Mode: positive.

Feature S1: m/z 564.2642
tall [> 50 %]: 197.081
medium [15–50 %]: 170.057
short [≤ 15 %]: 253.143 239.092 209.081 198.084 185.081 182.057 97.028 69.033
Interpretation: Formula: undetermined. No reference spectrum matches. Observed at 572 s.

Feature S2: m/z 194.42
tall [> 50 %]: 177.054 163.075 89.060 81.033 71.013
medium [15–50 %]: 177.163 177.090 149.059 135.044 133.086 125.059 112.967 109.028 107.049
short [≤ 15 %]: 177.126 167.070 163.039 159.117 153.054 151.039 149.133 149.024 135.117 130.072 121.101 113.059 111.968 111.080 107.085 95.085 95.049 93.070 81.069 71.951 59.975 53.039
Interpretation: Formula: undetermined. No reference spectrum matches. Observed at 578 s.

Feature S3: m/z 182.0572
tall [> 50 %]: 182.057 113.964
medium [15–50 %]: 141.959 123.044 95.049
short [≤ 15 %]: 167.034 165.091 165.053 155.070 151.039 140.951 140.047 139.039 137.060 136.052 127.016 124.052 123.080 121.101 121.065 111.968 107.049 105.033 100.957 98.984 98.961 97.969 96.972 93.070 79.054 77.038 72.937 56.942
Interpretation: Fragments with one fitting formula: 77.038 C6H5+. Formula: undetermined. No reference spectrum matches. Observed at 576 s.

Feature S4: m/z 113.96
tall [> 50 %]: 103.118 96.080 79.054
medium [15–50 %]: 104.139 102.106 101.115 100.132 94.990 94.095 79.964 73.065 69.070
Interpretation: Formula: undetermined. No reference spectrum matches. Observed at 569 s.

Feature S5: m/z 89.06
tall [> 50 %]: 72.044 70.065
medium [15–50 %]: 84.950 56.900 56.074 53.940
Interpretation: Formula: undetermined. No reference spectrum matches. Observed at 577 s.

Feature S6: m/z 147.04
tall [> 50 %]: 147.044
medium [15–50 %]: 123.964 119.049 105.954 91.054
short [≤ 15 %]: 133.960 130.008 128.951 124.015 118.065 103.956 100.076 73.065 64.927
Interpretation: Fragments with one fitting formula: 91.054 C7H7+. Commonly read as 91.054 (benzyl or tropylium), though other structures fit. Formula: undetermined. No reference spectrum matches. Observed at 566 s.

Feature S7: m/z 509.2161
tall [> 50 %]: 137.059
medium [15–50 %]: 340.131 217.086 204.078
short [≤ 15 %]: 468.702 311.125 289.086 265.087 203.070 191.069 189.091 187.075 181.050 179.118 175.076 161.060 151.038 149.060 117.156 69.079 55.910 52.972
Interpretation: Formula: undetermined. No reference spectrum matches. Observed at 568 s.

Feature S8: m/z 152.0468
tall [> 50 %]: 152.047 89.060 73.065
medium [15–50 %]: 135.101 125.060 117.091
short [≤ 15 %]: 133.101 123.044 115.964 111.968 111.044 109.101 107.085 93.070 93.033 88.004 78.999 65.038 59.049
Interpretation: Fragments with one fitting formula: 89.060 C4H9O2+, 59.049 C3H7O+. Commonly read as 89.060 (polyethylene glycol unit), though other structures fit. Formula: undetermined. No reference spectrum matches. Observed at 574 s.

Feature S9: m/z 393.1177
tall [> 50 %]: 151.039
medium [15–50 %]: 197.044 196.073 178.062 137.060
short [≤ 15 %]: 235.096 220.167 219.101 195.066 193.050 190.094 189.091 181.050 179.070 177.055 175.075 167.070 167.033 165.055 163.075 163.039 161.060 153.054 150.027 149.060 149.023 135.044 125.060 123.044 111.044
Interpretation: Formula: undetermined. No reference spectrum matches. Observed at 568 s.

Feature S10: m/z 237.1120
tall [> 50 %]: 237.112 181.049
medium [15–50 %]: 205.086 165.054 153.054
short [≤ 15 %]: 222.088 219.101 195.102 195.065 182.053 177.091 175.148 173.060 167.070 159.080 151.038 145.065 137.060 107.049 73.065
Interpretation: Formula: undetermined. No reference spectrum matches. Observed at 571 s.

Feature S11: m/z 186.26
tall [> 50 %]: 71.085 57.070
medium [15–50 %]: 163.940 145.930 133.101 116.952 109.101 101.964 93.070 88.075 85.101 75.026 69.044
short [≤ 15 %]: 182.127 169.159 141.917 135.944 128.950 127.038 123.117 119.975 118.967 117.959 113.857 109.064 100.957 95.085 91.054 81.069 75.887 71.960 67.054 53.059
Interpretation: Formula: undetermined. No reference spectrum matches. Observed at 570 s.

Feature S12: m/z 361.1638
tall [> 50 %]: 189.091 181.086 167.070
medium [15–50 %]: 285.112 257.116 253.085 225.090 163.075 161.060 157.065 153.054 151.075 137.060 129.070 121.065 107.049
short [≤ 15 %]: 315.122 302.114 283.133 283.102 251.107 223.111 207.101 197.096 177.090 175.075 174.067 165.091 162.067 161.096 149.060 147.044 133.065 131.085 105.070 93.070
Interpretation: Possibly a dimer of the ion at 181.086. Fragments with one fitting formula: 131.085 C10H11+, 129.070 C10H9+, 105.070 C8H9+, 93.070 C7H9+. Formula: undetermined. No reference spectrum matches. Observed at 566 s.

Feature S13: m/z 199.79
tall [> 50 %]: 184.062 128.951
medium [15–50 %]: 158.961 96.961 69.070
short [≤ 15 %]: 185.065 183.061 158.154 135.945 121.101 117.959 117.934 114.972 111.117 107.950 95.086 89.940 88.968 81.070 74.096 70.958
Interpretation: Formula: undetermined. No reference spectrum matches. Observed at 577 s.

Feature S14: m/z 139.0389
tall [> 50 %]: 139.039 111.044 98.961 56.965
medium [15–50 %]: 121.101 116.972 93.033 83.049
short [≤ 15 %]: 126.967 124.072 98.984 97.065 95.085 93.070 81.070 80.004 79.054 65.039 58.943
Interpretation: Fragments with one fitting formula: 79.054 C6H7+, 65.039 C5H5+. Formula: undetermined. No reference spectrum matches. Observed at 579 s.

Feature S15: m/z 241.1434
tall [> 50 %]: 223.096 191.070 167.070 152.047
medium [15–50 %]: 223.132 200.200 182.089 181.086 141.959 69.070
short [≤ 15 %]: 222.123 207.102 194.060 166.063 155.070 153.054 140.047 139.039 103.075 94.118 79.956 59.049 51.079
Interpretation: Fragments with one fitting formula: 69.070 C5H9+, 59.049 C3H7O+. Formula: undetermined. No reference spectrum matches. Observed at 575 s.

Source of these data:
Organisms in the study include: Bacteria, Fungi
MS platform: Q Exactive Plus
Material: wood shavings extract
Method: reverse phase LC-MS/MS, Q Exactive Plus
Extract: 50% methanol soak
Study: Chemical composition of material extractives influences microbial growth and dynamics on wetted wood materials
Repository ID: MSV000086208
